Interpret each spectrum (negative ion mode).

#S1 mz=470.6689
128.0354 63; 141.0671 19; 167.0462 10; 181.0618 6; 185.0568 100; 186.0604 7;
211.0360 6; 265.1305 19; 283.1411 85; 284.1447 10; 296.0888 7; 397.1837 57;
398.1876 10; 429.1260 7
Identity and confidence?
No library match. No confident formula. Fragments with one fitting formula: 141.0671 C6H9N2O2-, 128.0354 C5H6NO3-. Collision energy 30.

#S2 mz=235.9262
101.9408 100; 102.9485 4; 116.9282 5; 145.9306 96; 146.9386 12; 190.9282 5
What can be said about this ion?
Reads as inorganic or metal-containing ion. Collision energy 20.

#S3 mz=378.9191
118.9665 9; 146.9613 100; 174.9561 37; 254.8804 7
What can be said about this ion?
Reads as inorganic or metal-containing ion. Collision energy 50.

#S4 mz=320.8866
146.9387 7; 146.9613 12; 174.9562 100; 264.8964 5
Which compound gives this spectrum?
Reads as inorganic or metal-containing ion. Collision energy 20.

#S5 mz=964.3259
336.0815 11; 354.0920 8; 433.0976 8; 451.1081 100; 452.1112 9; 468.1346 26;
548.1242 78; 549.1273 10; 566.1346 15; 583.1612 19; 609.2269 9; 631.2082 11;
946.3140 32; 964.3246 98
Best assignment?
Ion formula probably C36H58N3O27-. Collision energy 20.
Fragment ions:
964.3246: precursor
946.3140: C36H56N3O26- (loss of H2O)
631.2082: C24H39O19-
583.1612: C21H31N2O17-
566.1346: C21H28NO17-
548.1242: C21H26NO16-

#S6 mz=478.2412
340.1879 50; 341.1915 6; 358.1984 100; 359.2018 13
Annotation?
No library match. Tentative formulas, best first: C20H36N3O10- (95% of fragment height). Collision energy 25.

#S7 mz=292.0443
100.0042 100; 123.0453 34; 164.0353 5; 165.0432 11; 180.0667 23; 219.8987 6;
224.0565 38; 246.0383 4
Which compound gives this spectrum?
Ion formula probably C11H11NNaO7-. Another ion of the same compound would help confirm this. Collision energy 30.
Fragment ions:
246.0383: C10H9NNaO5- (loss of CH2O2)
224.0565: C10H10NO5- (loss of CHNaO2)
180.0667: C9H10NO3-
165.0432: C8H7NO3-•
164.0353: C8H6NO3-
123.0453: C7H7O2-
100.0042: C3H2NO3-

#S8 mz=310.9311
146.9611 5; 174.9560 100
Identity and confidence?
Reads as inorganic or metal-containing ion. Collision energy 20.

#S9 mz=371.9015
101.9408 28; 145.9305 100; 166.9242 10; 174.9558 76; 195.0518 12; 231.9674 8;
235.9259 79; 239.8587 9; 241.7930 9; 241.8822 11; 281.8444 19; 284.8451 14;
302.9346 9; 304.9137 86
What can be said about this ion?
Reads as inorganic or metal-containing ion. Collision energy 20.

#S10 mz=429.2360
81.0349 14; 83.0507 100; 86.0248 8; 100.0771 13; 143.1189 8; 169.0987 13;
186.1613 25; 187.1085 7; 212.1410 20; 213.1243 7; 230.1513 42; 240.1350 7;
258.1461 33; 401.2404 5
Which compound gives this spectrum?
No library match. Tentative formulas, best first: C19H33N4O7- (92% of fragment height). Fragments with one fitting formula: 143.1189 C7H15N2O-, 100.0771 C5H10NO-, 86.0248 C3H4NO2-, 83.0507 C5H7O-, 81.0349 C5H5O-. Collision energy 50.

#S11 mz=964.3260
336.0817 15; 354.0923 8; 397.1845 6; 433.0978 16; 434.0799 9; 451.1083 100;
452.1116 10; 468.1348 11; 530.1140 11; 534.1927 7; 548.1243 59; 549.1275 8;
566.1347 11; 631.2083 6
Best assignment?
Ion formula probably C36H58N3O27-. Collision energy 25.
Fragment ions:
631.2083: C24H39O19-
566.1347: C21H28NO17-
548.1243: C21H26NO16-
534.1927: C21H32N3O13-

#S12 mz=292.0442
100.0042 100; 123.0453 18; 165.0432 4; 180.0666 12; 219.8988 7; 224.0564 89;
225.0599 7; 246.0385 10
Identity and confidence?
Ion formula probably C11H11NNaO7-. Likely class: Carboxylic acids and derivatives. Another ion of the same compound would help confirm this. Collision energy 25.
Fragment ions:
246.0385: C10H9NNaO5- (loss of CH2O2)
224.0564: C10H10NO5- (loss of CHNaO2)
180.0666: C9H10NO3-
123.0453: C7H7O2-
100.0042: C3H2NO3-

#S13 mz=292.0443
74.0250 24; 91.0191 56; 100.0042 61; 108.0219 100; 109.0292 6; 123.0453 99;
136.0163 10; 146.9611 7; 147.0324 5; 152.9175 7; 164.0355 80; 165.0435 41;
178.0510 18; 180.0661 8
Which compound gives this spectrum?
Ion formula probably C11H11NNaO7-. Another ion of the same compound would help confirm this. Collision energy 50.
Fragment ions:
180.0661: C9H10NO3-
178.0510: C9H8NO3-
165.0435: C8H7NO3-•
164.0355: C8H6NO3-
123.0453: C7H7O2-
109.0292: C6H5O2-
108.0219: C6H4O2-•
100.0042: C3H2NO3-
74.0250: C2H4NO2-

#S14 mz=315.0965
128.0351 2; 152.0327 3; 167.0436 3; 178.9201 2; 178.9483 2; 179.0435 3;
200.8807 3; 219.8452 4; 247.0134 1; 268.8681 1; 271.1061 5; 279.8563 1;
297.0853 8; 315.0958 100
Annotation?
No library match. No confident formula. Precursor loses H2O to 297.0853, CO2 to 271.1061. Fragments with one fitting formula: 128.0351 C5H6NO3-. Collision energy 20.

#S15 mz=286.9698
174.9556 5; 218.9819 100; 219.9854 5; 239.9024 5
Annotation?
Reads as inorganic or metal-containing ion. Collision energy 10.

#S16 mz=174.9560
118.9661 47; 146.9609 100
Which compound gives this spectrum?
Probably not a sample metabolite as such: calcium adduct ion, CaC3H3O6-. Collision energy 25.

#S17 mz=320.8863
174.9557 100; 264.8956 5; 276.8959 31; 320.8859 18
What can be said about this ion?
Reads as inorganic or metal-containing ion. Collision energy 10.

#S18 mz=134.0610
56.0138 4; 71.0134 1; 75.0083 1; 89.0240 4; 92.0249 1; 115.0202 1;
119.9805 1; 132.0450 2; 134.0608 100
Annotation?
C8H8NO-; most likely C8H9NO as [M-H]-. No structure assigned. Collision energy 25.

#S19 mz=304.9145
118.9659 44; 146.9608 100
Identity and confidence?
Reads as inorganic or metal-containing ion. Collision energy 50.

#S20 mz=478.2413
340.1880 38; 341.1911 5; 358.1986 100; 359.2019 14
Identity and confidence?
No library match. Tentative formulas, best first: C20H36N3O10- (92% of fragment height). Collision energy 30.

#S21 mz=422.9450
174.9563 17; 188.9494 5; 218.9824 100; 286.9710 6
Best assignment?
Reads as inorganic or metal-containing ion. Collision energy 25.

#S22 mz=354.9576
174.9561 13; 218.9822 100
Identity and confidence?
Reads as inorganic or metal-containing ion. Collision energy 20.

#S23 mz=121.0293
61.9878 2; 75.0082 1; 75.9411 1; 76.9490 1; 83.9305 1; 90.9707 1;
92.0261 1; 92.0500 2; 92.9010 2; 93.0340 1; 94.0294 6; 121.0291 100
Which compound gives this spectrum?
The ion is C7H5O2-. Collision energy 20.

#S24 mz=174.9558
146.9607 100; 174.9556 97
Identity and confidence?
Reads as inorganic or metal-containing ion. Collision energy 10.

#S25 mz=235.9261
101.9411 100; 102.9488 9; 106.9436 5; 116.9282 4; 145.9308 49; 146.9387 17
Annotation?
Reads as inorganic or metal-containing ion. Collision energy 25.

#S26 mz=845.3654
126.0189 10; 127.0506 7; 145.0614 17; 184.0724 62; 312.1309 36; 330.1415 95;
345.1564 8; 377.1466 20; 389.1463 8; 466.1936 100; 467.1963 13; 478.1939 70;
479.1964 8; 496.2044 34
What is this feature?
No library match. No confident formula. Fragments with one fitting formula: 145.0614 C5H9N2O3-, 127.0506 C5H7N2O2-, 126.0189 C5H4NO3-. Collision energy 30.

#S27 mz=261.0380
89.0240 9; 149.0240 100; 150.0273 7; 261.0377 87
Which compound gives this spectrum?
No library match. Tentative formulas, best first: C11H8F3O4- (56% of fragment height). Fragments with one fitting formula: 89.0240 C3H5O3-. Collision energy 10.

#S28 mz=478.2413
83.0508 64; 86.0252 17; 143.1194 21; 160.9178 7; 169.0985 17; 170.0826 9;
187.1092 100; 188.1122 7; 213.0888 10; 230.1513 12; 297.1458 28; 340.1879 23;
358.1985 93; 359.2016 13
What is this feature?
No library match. No confident formula. Fragments with one fitting formula: 170.0826 C8H12NO3-, 169.0985 C8H13N2O2-, 143.1194 C7H15N2O-, 86.0252 C3H4NO2-. Collision energy 50.

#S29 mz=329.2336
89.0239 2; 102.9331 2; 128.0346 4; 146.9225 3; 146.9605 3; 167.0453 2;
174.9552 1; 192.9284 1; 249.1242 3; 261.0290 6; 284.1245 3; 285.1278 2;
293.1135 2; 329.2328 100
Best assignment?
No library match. No confident formula. Fragments with one fitting formula: 128.0346 C5H6NO3-, 89.0239 C3H5O3-. Often a marker: 89.0239 (lactate); isomers are possible. Collision energy 20.

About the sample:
Species named by the depositors: Homo sapiens
Title: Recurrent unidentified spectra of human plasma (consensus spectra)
